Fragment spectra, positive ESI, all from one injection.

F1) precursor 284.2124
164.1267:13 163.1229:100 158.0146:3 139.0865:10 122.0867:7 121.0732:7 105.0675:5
Best ion formula, uncertain: C18H26N3+. Retention 243 s.
Peak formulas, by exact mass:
- 163.1229 C10H15N2+ (loss of C8H11N)

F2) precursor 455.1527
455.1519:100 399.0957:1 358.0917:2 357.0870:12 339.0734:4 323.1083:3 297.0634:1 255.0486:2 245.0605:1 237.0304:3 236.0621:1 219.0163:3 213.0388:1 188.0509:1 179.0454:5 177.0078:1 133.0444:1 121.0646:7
Ion formula C19H28NaO11+; adduct and structure open. This ion alone may not settle the call. Retention 141 s.

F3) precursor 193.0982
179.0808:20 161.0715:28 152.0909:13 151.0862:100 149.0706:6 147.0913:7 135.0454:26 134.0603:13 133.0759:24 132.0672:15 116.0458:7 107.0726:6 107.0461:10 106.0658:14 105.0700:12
Ion C10H13N2O2+, likely [M+H]+ of C10H12N2O2; structure open. Retention 181 s.
Peak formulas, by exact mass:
- 179.0808 C9H11N2O2+ (loss of CH2)
- 161.0715 C9H9N2O+ (loss of CH4O)
- 151.0862 C8H11N2O+ (loss of C2H2O)
- 149.0706 C8H9N2O+ (loss of C2H4O)
- 147.0913 C9H11N2+ (loss of CH2O2)
- 134.0603 C8H8NO+ (loss of C2H5NO)
- 133.0759 C8H9N2+ (loss of C2H4O2)
- 132.0672 C8H8N2+•
- 106.0658 C7H8N+ (loss of C3H5NO2)
- 105.0700 C8H9+ (loss of C2H4N2O2)

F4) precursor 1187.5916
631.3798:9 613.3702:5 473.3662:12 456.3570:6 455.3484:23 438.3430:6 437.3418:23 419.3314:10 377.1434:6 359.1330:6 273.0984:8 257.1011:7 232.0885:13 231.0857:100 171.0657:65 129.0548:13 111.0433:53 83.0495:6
By mass alone: 129.0548 C6H9O3+, 83.0495 C5H7O+. Retention 331 s.

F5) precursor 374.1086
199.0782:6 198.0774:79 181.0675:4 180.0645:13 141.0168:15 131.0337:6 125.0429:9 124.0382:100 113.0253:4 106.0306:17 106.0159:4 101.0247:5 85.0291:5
Ion C15H20NO10+, likely [M+H]+ of C15H19NO10; structure open. A better scan would help confirm this. Retention 31 s.
Peak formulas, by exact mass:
- 180.0645 C9H10NO3+ (loss of C6H10O7)
- 131.0337 C5H7O4+
- 124.0382 C6H6NO2+
- 85.0291 C4H5O2+
Ranked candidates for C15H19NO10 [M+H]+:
- O=C(OCC(O)COC1OC(C(=O)O)C(O)C(O)C1O)c1cccnc1 (in silico) (14%)
- O=C(OCC(CO)OC1OC(C(=O)O)C(O)C(O)C1O)c1cccnc1 (in silico) (6%)
- other (80%)

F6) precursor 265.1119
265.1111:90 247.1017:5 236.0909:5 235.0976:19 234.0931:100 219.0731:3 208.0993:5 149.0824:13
Ranked ion formulas (unconfirmed): C12H17N4OS+ (score 0.83, explains 48%). If C12H17N4OS+: fragments: 247.1017 C12H15N4S+, 149.0824 C7H9N4+. Retention 166 s.

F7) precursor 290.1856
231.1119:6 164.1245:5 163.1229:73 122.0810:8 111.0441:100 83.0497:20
Ranked ion formulas (unconfirmed): C16H24N3O2+ (score 0.15, explains 83%). By mass alone: 163.1229 C10H15N2+, 111.0441 C6H7O2+, 83.0497 C5H7O+. Retention 177 s.

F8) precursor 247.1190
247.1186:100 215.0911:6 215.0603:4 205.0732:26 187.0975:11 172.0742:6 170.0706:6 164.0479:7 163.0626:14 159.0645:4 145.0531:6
Losses from the precursor: C2H4O2 to 187.0975. By mass alone: 170.0706 C10H8N3+. Retention 148 s.

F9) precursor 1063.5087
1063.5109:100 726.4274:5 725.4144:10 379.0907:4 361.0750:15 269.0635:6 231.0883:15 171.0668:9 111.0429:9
Best ion formula, uncertain: C52H80NaO21+. This ion alone may not settle the call. Retention 337 s.

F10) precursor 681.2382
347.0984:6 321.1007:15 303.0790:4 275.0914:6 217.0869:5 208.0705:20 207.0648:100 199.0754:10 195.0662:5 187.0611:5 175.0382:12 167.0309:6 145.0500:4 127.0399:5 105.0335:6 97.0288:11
Best ion formula, uncertain: C32H41O16+. Retention 277 s.
Peak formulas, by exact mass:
- 275.0914 C15H15O5+
- 207.0648 C11H11O4+
- 199.0754 C13H11O2+
- 175.0382 C10H7O3+
- 145.0500 C6H9O4+
- 105.0335 C7H5O+
- 97.0288 C5H5O2+

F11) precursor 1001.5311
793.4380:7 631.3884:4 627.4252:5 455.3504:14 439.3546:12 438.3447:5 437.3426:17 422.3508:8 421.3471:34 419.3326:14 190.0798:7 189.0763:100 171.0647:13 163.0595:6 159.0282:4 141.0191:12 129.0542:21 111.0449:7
Ion C50H81O20+, likely [M+H]+ of C50H80O20; structure open. Retention 312 s.
Peak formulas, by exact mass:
- 793.4380 C42H65O14+
- 631.3884 C29H59O14+
- 627.4252 C38H59O7+
- 455.3504 C30H47O3+
- 437.3426 C30H45O2+
- 421.3471 C30H45O+
- 189.0763 C8H13O5+
- 171.0647 C8H11O4+
- 163.0595 C6H11O5+
- 159.0282 C6H7O5+
- 141.0191 C6H5O4+
- 129.0542 C6H9O3+
- 111.0449 C6H7O2+

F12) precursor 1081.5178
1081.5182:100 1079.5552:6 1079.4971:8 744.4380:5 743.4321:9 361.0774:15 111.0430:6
Ion C52H82NaO22+, likely [M+Na]+ of C52H82O22; structure open. Retention 318 s.
Peak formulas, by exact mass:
- 1081.5182 C52H82NaO22+ precursor
- 743.4321 C40H64NaO11+
- 361.0774 C14H17O11+
- 111.0430 C6H7O2+

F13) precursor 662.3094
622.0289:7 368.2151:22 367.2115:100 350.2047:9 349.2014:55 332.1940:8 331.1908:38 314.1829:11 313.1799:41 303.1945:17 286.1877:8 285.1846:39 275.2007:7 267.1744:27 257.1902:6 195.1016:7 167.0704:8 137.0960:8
By mass alone: 167.0704 C9H11O3+, 137.0960 C9H13O+. Retention 233 s.

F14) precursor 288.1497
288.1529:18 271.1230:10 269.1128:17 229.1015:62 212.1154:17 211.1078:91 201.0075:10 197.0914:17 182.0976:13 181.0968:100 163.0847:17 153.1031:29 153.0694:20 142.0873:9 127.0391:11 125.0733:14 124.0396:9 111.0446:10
Losses from the precursor: NH3 to 271.1230. By mass alone: 111.0446 C6H7O2+. Retention 31 s.

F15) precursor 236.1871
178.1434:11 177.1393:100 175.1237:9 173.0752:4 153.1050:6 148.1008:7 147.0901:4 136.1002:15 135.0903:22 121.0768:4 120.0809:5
Best ion formula, uncertain: C12H22N5+. The call may need more than this one scan. Retention 196 s.
Peak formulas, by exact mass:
- 177.1393 C11H17N2+ (loss of CH5N3)
- 175.1237 C11H15N2+ (loss of CH7N3)
- 136.1002 C8H12N2+•
- 121.0768 C7H9N2+ (loss of C5H13N3)
- 120.0809 C8H10N+ (loss of C4H12N4)

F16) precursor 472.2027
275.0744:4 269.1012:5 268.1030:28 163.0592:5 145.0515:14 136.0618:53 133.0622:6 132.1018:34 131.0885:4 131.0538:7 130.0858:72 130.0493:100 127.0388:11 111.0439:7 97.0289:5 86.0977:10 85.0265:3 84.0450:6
Ion C18H34NO13+, likely [M+H]+ of C18H33NO13; structure open. A better scan would help confirm this. Retention 21 s.
Peak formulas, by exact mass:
- 268.1030 C9H18NO8+
- 163.0592 C6H11O5+
- 145.0515 C9H7NO+•
- 132.1018 C6H14NO2+
- 130.0858 C6H12NO2+
- 130.0493 C5H8NO3+
- 127.0388 C6H7O3+
- 111.0439 C6H7O2+
- 97.0289 C5H5O2+
- 84.0450 C4H6NO+

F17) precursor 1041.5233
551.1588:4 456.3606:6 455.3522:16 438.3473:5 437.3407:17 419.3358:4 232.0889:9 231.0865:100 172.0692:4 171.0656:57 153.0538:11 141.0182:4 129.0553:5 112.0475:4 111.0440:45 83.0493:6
Ion C52H81O21+, likely [M+H]+ of C52H80O21; structure open. Retention 336 s.
Peak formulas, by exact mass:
- 455.3522 C30H47O3+
- 437.3407 C30H45O2+
- 419.3358 C23H47O6+
- 231.0865 C10H15O6+
- 171.0656 C8H11O4+
- 153.0538 C8H9O3+
- 141.0182 C6H5O4+
- 129.0553 C6H9O3+
- 111.0440 C6H7O2+
- 83.0493 C5H7O+

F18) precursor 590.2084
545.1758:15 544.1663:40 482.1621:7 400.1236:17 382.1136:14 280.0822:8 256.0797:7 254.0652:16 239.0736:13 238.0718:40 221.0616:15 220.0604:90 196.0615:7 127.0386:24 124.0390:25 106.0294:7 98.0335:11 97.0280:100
Losses from the precursor: C2H6O to 544.1663. By mass alone: 127.0386 C6H7O3+, 124.0390 C6H6NO2+, 97.0280 C5H5O2+. Retention 225 s.

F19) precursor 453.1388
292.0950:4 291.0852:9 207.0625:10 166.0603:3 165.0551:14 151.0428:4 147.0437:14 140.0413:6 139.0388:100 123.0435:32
[M+H]+ of C21H24O11; a weak lead is Catechin 7-O-glucopyranoside, OCC1OC(Oc2cc(O)c3c(c2)OC(c2ccc(O)c(O)c2)C(O)C3)C(O)C(O)C1O or something close to it. Class: Flavonoids. Retention 100 s.
Peak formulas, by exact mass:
- 291.0852 C15H15O6+ (loss of C6H10O5)
- 165.0551 C9H9O3+
- 147.0437 C9H7O2+
- 139.0388 C7H7O3+
- 123.0435 C7H7O2+
Ranked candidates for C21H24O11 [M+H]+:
- Catechin 7-O-glucopyranoside, OCC1OC(Oc2cc(O)c3c(c2)OC(c2ccc(O)c(O)c2)C(O)C3)C(O)C(O)C1O (50%)
- Catechin-5-O-glucoside, OCC1OC(Oc2cc(O)cc3c2CC(O)C(c2ccc(O)c(O)c2)O3)C(O)C(O)C1O (17%)
- Catechin 4'-O-glucopyranoside, OCC1OC(Oc2ccc(C3Oc4cc(O)cc(O)c4CC3O)cc2O)C(O)C(O)C1O (7%)
- Catechin 3'-glucoside, OCC1OC(Oc2cc(C3Oc4cc(O)cc(O)c4CC3O)ccc2O)C(O)C(O)C1O (5%)
- other (21%)

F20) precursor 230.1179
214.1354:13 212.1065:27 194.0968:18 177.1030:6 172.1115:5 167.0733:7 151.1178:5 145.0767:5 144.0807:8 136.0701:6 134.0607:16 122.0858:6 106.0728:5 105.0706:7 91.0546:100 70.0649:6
Ion C14H16NO2+, likely [M+H]+ of C14H15NO2; structure open. Retention 203 s.
Peak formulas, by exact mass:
- 212.1065 C14H14NO+ (loss of H2O)
- 194.0968 C14H12N+ (loss of 2 H2O)
- 172.1115 C12H14N+ (loss of C2H2O2)
- 144.0807 C10H10N+ (loss of C4H6O2)
- 134.0607 C8H8NO+ (loss of C6H8O)
- 105.0706 C8H9+ (loss of C6H7NO2)
- 91.0546 C7H7+ (loss of C7H9NO2)
- 70.0649 C4H8N+ (loss of C10H8O2)

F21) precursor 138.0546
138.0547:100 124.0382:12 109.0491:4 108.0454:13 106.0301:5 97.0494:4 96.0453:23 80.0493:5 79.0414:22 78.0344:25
Losses from the precursor: C2H4O2 to 78.0344. By mass alone: 80.0493 C5H6N+. Retention 72 s.

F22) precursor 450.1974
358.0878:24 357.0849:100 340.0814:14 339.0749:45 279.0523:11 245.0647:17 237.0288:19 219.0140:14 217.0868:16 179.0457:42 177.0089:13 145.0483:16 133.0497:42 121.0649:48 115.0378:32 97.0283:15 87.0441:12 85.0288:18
Ion formula C19H32NO11+; adduct and structure open. Retention 140 s.

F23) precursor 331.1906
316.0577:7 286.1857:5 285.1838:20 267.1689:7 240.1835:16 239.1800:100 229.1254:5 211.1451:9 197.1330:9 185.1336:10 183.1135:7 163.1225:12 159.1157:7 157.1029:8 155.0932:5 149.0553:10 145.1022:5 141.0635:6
Best ion formula, uncertain: C20H27O4+. The call may need more than this one scan. Retention 305 s.
Peak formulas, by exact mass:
- 285.1838 C19H25O2+ (loss of CH2O2)
- 239.1800 C18H23+ (loss of C2H4O4)
- 197.1330 C15H17+ (loss of C5H10O4)
- 159.1157 C12H15+ (loss of C8H12O4)

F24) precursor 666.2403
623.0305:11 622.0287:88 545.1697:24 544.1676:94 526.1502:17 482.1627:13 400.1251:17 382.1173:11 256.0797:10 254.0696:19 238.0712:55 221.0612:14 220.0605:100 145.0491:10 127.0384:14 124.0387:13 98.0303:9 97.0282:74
Best ion formula, uncertain: C31H40NO15+. Retention 274 s.
Peak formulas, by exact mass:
- 544.1676 C23H30NO14+ (loss of C8H10O)
- 482.1627 C19H30O14+•
- 400.1251 C17H22NO10+
- 382.1173 C10H24NO14+
- 238.0712 C11H12NO5+
- 220.0605 C11H10NO4+
- 145.0491 C6H9O4+
- 127.0384 C6H7O3+
- 124.0387 C6H6NO2+
- 97.0282 C5H5O2+

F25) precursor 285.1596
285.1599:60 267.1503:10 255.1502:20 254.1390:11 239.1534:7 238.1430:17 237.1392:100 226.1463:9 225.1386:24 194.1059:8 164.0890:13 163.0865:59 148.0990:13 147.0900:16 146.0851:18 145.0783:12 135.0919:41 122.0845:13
Ion C17H21N2O2+, likely [M+H]+ of C17H20N2O2; structure open. Retention 293 s.
Peak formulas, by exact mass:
- 285.1599 C17H21N2O2+ precursor
- 239.1534 C16H19N2+ (loss of CH2O2)
- 237.1392 C16H17N2+ (loss of CH4O2)
- 225.1386 C15H17N2+ (loss of C2H4O2)
- 163.0865 C9H11N2O+ (loss of C8H10O)
- 148.0990 C9H12N2+•
- 135.0919 C8H11N2+ (loss of C9H10O2)
- 122.0845 C7H10N2+•

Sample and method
Source given for the study: food metagenome
MS platform: maXis
Extract: ethanol-water
Material: food
Method: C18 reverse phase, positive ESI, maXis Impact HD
Title: GFOP - Food - Plate1-26;28
Tags: Food, Global FoodOmics, GFOP, Beverage
